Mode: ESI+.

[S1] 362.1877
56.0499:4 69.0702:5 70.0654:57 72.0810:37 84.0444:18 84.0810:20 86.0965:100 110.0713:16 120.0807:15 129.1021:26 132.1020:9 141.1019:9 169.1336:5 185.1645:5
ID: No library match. Tentative formulas, best first: C22H24N3O2+ 0.12. Fragments with one fitting formula: 141.1019 C7H13N2O+, 132.1020 C6H14NO2+, 129.1021 C6H13N2O+, 120.0807 C8H10N+, 110.0713 C5H8N3+, 86.0965 C5H12N+, 84.0810 C5H10N+, 84.0444 C4H6NO+, 72.0810 C4H10N+, 70.0654 C4H8N+, 69.0702 C5H9+. Commonly read as 120.0807 (phenylalanine immonium), 110.0713 (histidine immonium), 86.0965 (leucine or isoleucine immonium), though other structures fit. Retention 2.4 min.

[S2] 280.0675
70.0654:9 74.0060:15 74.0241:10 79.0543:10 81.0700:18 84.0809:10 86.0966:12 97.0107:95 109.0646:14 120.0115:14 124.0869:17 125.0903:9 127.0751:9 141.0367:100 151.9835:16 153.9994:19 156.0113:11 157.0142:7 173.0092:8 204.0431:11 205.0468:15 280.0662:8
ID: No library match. Tentative formulas, best first: C10H18NO4S2+ 0.85. Top candidate: [M+H]+ of C10H17NO4S2. If C10H18NO4S2+: peaks explained: 173.0092 C7H9OS2+, 157.0142 C7H9S2+, 156.0113 C6H6NO2S+, 153.9994 C3H8NO2S2+, 151.9835 C3H6NO2S2+, 141.0367 C7H9OS+, 127.0751 C7H11O2+, 120.0115 C3H6NO2S+, 109.0646 C7H9O+, 97.0107 C5H5S+, 86.0966 C5H12N+, 84.0809 C5H10N+, 81.0700 C6H9+, 79.0543 C6H7+, 74.0241 C2H4NO2+, 74.0060 C2H4NS+, 70.0654 C4H8N+. Retention 2.4 min.

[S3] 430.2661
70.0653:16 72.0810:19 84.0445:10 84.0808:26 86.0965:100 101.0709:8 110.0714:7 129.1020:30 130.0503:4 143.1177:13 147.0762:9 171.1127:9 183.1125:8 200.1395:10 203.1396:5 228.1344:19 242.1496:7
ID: Likely formula C19H35N5O6 ([M+H]+, ion C19H36N5O6+). (p = 0.88). Retention 2.5 min.
Assigned peaks: 242.1496 C11H20N3O3+; 228.1344 C10H18N3O3+; 203.1396 C9H19N2O3+; 200.1395 C9H18N3O2+; 183.1125 C9H15N2O2+; 171.1127 C8H15N2O2+; 147.0762 C5H11N2O3+; 143.1177 C7H15N2O+; 130.0503 C5H8NO3+; 129.1020 C6H13N2O+; 110.0714 C5H8N3+; 101.0709 C4H9N2O+; 86.0965 C5H12N+; 84.0808 C5H10N+; 84.0445 C4H6NO+; 72.0810 C4H10N+; 70.0653 C4H8N+

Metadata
Source given for the study: environmental samples
Acquired on: Q Exactive
Study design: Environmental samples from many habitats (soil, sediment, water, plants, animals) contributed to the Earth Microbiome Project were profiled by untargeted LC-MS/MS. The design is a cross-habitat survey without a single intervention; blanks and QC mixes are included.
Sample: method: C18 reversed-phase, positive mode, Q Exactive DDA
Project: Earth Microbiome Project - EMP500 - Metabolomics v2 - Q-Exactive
